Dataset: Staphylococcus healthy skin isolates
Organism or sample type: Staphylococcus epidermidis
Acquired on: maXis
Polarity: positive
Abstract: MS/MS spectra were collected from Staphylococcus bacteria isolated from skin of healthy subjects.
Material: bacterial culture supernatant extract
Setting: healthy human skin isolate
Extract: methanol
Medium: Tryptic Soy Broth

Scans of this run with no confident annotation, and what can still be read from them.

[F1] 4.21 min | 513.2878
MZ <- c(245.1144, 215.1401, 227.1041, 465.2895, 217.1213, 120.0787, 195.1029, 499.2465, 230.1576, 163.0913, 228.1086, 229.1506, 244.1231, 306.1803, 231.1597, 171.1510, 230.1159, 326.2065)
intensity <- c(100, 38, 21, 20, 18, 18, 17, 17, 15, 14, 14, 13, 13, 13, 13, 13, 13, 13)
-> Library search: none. Formula: undetermined. Neutral losses: CH4S to 465.2895. Fragments with one fitting formula: 171.1510 C9H19N2O+.

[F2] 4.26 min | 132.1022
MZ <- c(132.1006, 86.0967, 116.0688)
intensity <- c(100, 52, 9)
label <- c("precursor", "C5H12N+", "C5H10NO2+")
-> Likely formula C6H13NO2 ([M+H]+, ion C6H14NO2+). This scan alone may not settle the call.
Chance of each structure for C6H13NO2 [M+H]+: Isoleucine, CCC(C)C(N)C(=O)O 0.24 | Leucine, CC(C)CC(N)C(=O)O 0.04 | not listed 0.72

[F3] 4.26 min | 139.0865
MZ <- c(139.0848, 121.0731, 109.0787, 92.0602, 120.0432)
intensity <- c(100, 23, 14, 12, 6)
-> The ion is C7H11N2O+. This scan alone may not settle the call.

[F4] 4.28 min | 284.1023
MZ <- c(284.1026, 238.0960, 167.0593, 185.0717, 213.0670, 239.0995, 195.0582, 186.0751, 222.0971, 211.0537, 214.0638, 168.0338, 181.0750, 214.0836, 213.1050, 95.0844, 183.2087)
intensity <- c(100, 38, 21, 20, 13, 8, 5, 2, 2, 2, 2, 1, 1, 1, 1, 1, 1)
label <- c("precursor", "C14H12N3O+", "C11H7N2+", "C11H9N2O+", "C12H9N2O2+", NA, NA, NA, NA, NA, NA, NA, NA, NA, NA, NA, NA)
-> Likely formula C15H13N3O3 ([M+H]+, ion C15H14N3O3+).

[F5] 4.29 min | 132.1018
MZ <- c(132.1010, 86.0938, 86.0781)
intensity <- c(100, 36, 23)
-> The ion is C6H14NO2+. This scan alone may not settle the call.

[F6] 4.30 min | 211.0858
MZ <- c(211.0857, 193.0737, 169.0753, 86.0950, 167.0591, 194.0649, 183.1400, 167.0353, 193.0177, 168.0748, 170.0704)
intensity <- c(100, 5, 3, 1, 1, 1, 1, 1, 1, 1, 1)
label <- c("precursor", "C13H9N2+", "C11H9N2+", NA, "C11H7N2+", NA, NA, NA, NA, NA, NA)
-> Tentatively 1-acetyl beta carboline, CC(=O)c1nccc2c1[nH]c1ccccc12 (C13H10N2O, [M+H]+).
Chance of each structure for C13H10N2O [M+H]+: 1-acetyl beta carboline, CC(=O)c1nccc2c1[nH]c1ccccc12 0.70 | 1-(3H-benzo[e]benzimidazol-2-yl)ethanone, CC(=O)c1nc2c(ccc3ccccc32)[nH]1 0.05 | not listed 0.25

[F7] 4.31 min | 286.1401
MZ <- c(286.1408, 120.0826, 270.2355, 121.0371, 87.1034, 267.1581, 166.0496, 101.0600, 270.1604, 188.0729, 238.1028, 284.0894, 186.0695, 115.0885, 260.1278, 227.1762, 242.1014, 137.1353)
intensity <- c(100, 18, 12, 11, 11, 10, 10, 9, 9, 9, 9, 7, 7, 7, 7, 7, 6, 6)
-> Best ion formula, uncertain: C12H20N3O5+. This scan alone may not settle the call.

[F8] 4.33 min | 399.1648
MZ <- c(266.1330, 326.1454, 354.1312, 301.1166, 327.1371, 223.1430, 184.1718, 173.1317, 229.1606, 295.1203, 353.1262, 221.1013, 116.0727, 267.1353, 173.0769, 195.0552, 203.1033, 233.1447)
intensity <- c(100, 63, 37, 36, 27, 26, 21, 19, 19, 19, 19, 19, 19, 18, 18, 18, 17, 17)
label <- c(NA, NA, NA, "C16H17N2O4+", "C18H19N2O4+", "C12H19N2O2+", NA, "C13H17+", "C16H21O+", "C16H15N4O2+", "C18H17N4O4+", "C10H13N4O2+", NA, NA, NA, "C12H7N2O+", "C8H15N2O4+", NA)
-> Likely formula C20H22N4O5 ([M+H]+, ion C20H23N4O5+). This scan alone may not settle the call.
Chance of each structure for C20H22N4O5 [M+H]+: CC(C)C(NC(=O)c1cc2c(cn1)[nH]c1ccccc12)C(=O)NC(CO)C(=O)O (in silico) 0.18 | not listed 0.82

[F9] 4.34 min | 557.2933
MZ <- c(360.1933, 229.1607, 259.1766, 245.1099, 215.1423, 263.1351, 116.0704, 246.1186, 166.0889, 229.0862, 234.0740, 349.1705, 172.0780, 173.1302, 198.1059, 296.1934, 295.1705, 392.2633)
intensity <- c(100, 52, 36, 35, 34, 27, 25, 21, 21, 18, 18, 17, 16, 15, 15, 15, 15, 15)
label <- c(NA, "C16H21O+", "C11H23N4O3+", NA, "C15H19O+", "C9H19N4O5+", "C5H10NO2+", NA, NA, "C14H13O3+", NA, "C13H25N4O7+", NA, NA, "C5H16N3O5+", NA, "C20H23O2+", NA)
-> Best ion formula, uncertain: C29H41N4O7+. This scan alone may not settle the call.

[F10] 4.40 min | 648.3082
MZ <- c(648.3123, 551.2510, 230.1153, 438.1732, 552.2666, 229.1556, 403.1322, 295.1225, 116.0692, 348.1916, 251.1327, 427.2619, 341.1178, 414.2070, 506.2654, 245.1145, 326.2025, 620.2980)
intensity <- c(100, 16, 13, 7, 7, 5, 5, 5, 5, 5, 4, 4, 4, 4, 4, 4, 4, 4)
label <- c("precursor", NA, NA, NA, NA, NA, NA, NA, NA, NA, "C8H19N4O5+", NA, NA, NA, NA, NA, NA, NA)
-> Likely formula C31H43N7O7 ([M+Na]+, ion C31H43N7NaO7+). Class: Carboxylic acids and derivatives. This ion alone may not settle the call.

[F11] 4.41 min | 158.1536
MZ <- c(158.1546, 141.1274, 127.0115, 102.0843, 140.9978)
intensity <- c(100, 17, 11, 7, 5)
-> The ion is C9H20NO+.

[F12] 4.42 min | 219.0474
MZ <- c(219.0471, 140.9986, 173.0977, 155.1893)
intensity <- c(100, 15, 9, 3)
label <- c("precursor", "C6H5O2S+", NA, NA)
-> Best ion formula, uncertain: C12H11O2S+.
Chance of each structure for C12H10O2S [M+H]+: Diphenylsulfone, O=S(=O)(c1ccccc1)c1ccccc1 0.41 | not listed 0.59

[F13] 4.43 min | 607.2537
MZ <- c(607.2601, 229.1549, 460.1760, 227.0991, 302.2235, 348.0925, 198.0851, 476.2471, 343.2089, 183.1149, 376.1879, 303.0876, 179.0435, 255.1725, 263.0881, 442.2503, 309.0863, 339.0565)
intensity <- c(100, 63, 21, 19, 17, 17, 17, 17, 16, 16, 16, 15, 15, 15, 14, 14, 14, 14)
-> Best ion formula, uncertain: C30H40N4NaO6S+. This ion alone may not settle the call.

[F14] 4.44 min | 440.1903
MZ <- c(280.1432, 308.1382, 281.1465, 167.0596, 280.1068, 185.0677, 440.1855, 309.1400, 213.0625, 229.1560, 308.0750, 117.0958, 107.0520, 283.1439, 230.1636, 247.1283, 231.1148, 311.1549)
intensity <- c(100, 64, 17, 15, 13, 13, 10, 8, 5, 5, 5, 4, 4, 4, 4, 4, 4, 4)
label <- c(NA, NA, NA, "C11H7N2+", NA, "C6H9N4O3+", NA, NA, "C7H9N4O4+", NA, "C15H10N5O3+", NA, NA, "C17H19N2O2+", NA, NA, NA, NA)
-> Likely formula C22H25N5O5 ([M+H]+, ion C22H26N5O5+).
Chance of each structure for C22H25N5O5 [M+H]+: CC(C)CC(NC(=O)c1cc2c(cn1)[nH]c1ccccc12)C(=O)NC(CC(N)=O)C(=O)O (in silico) 0.18 | not listed 0.82

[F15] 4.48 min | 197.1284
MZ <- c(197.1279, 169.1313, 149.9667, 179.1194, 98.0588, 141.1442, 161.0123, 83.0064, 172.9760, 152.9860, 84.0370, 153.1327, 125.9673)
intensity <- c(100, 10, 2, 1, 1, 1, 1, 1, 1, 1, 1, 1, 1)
label <- c("precursor", "C9H17N2O+", NA, "C10H15N2O+", "C5H8NO+", NA, NA, NA, NA, NA, NA, NA, NA)
-> Likely formula C10H16N2O2 ([M+H]+, ion C10H17N2O2+). This scan alone may not settle the call.

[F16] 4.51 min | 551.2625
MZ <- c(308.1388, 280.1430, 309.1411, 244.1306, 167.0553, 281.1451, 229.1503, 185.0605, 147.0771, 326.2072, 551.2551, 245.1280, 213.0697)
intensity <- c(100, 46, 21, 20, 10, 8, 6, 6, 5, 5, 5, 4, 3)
label <- c("C18H18N3O2+", NA, NA, NA, NA, NA, NA, NA, "C5H11N2O3+", NA, "precursor", NA, NA)
-> Likely formula C28H34N6O6 ([M+H]+, ion C28H35N6O6+).

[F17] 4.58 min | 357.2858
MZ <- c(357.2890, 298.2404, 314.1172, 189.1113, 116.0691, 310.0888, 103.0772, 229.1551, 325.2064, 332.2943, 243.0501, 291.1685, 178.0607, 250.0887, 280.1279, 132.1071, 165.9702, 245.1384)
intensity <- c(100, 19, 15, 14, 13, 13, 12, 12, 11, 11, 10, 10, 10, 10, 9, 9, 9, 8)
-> Best ion formula, uncertain: C18H37N4O3+. This scan alone may not settle the call.

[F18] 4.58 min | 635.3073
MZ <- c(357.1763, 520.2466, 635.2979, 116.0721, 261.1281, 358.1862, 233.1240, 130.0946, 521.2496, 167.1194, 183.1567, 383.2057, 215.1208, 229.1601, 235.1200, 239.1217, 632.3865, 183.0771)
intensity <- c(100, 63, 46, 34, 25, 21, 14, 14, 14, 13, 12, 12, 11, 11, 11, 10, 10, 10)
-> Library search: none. Formula: undetermined. Fragments with one fitting formula: 167.1194 C9H15N2O+, 116.0721 C5H10NO2+.

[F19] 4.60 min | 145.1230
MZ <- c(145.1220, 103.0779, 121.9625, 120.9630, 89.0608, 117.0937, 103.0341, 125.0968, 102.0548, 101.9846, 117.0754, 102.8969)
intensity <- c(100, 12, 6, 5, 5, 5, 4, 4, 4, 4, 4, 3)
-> Best ion formula, uncertain: C8H17O2+.

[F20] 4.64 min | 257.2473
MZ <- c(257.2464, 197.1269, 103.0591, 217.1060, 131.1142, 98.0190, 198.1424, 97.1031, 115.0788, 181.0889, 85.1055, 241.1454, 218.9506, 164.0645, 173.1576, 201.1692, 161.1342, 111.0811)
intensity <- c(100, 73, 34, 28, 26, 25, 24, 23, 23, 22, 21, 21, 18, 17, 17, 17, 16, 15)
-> Best ion formula, uncertain: C16H33O2+. This scan alone may not settle the call. Much of the strong signal is not assigned to this ion.

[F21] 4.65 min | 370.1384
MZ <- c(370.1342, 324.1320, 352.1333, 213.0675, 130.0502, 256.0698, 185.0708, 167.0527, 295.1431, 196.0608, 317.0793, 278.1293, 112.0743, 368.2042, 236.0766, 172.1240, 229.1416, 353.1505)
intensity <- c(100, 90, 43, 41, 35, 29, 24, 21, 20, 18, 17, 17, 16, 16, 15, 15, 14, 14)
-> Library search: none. Formula: undetermined. Neutral losses: CH2O2 to 324.1320.

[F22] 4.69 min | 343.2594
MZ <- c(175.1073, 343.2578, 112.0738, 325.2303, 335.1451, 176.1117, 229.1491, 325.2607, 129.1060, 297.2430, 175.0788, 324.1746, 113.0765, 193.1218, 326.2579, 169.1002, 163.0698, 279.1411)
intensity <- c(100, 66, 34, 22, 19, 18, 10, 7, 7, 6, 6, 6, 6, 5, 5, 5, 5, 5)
label <- c("C7H15N2O3+", "precursor", "C6H10NO+", NA, NA, NA, NA, NA, NA, NA, NA, NA, NA, NA, NA, "C13H13+", "C5H11N2O4+", NA)
-> Best ion formula, uncertain: C18H35N2O4+. This scan alone may not settle the call.

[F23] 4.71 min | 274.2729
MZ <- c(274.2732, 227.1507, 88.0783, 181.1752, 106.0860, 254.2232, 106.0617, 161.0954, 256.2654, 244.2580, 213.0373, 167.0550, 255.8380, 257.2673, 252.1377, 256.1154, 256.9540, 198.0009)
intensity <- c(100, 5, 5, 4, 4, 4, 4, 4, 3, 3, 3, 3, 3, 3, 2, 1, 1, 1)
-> Best ion formula, uncertain: C16H36NO2+.

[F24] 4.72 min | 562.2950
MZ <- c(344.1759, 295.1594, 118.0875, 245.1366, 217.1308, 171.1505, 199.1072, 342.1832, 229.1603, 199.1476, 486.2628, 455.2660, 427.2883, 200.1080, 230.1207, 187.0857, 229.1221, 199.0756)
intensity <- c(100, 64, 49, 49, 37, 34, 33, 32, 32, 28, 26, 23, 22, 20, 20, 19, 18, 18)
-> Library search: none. Formula: undetermined. Fragments with one fitting formula: 118.0875 C5H12NO2+.

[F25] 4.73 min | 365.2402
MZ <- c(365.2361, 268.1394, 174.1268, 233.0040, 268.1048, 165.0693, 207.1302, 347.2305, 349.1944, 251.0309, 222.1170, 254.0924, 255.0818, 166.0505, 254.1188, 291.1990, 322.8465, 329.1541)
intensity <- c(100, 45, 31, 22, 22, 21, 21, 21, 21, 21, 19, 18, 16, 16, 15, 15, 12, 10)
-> Best ion formula, uncertain: C18H34N2NaO4+. This ion alone may not settle the call.
